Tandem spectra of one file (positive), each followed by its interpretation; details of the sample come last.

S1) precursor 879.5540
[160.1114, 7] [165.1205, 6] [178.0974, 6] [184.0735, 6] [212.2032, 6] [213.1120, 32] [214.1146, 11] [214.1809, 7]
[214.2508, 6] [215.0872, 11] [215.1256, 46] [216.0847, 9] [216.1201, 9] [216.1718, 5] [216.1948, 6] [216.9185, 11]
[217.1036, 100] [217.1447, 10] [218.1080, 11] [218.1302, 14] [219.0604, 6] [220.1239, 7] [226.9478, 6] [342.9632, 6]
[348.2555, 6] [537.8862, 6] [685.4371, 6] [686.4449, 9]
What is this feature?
By mass alone: 160.1114 C11H14N+. Elutes at 11.5 min.

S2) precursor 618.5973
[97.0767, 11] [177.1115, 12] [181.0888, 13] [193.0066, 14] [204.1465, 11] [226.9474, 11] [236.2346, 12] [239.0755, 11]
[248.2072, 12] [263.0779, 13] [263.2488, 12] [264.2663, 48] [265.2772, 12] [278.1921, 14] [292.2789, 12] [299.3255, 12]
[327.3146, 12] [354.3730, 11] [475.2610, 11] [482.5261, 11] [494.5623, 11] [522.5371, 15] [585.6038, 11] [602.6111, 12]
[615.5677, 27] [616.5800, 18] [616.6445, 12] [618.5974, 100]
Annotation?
Tentative formulas, best first: C44H76N+ (35% of fragment height). By mass alone: 97.0767 C5H9N2+. Elutes at 12.6 min.

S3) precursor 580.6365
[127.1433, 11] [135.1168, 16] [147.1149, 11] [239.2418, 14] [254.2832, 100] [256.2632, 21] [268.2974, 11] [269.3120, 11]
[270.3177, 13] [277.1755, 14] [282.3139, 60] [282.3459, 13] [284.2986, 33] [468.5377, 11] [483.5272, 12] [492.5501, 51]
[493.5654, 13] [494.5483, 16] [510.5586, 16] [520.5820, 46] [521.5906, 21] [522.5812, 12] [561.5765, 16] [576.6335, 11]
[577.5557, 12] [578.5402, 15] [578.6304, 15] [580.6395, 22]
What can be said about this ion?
Ion formula probably C39H82NO+. Elutes at 13.0 min.

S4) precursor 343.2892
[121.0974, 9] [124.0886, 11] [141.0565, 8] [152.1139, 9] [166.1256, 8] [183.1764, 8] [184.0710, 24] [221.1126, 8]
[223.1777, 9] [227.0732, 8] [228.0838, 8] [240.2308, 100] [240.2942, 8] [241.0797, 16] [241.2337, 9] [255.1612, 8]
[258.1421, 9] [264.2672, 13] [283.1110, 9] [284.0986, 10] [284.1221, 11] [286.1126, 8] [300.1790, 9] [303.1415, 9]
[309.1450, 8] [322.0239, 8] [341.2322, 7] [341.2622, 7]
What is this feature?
Not annotated. Elutes at 13.3 min.

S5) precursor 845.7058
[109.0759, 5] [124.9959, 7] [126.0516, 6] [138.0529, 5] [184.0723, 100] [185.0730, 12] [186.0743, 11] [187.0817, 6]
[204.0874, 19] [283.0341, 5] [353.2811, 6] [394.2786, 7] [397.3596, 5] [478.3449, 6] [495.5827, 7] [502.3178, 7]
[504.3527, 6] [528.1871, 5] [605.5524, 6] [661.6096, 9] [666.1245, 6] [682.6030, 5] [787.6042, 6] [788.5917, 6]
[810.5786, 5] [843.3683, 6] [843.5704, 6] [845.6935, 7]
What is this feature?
Ion C48H98N2O7P+, likely [M+NH4]+ of C48H94NO7P; structure open. Class: Glycerophospholipids. (p = 0.74). Elutes at 13.3 min.
Peak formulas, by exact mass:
109.0759 C6H9N2+
184.0723 C5H15NO4P+
204.0874 C11H12N2O2+•
605.5524 C39H73O4+

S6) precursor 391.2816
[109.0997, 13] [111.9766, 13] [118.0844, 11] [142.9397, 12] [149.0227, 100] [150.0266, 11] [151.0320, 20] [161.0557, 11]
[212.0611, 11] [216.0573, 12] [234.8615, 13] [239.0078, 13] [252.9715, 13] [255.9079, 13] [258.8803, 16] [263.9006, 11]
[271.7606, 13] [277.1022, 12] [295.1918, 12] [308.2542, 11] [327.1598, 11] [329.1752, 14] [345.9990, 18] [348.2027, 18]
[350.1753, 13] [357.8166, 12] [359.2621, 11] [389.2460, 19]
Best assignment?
Composition C24H39O4+; not identified further. Some main peaks are unassigned, so the spectrum may be mixed. Elutes at 13.7 min.

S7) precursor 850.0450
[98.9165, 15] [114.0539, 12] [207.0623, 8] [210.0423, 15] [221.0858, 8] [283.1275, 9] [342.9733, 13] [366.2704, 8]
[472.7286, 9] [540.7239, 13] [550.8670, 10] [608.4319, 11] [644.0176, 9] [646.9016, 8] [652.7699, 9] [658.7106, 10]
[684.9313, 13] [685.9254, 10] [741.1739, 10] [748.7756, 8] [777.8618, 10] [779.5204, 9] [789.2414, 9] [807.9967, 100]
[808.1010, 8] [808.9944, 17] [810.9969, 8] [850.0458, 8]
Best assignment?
Neutral losses: C3H6 to 807.9967. By mass alone: 114.0539 C5H8NO2+. Elutes at 13.9 min.

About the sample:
Source: Homo sapiens
MS platform: maXis
Study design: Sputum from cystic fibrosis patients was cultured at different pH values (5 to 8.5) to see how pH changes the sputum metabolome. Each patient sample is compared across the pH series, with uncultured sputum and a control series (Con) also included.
Dose: pH 7
Treatment: culture in medium at set pH
Material: cystic fibrosis sputum
Clinical group: cystic fibrosis
Dataset: WinCF pH Experiment Dec 2015
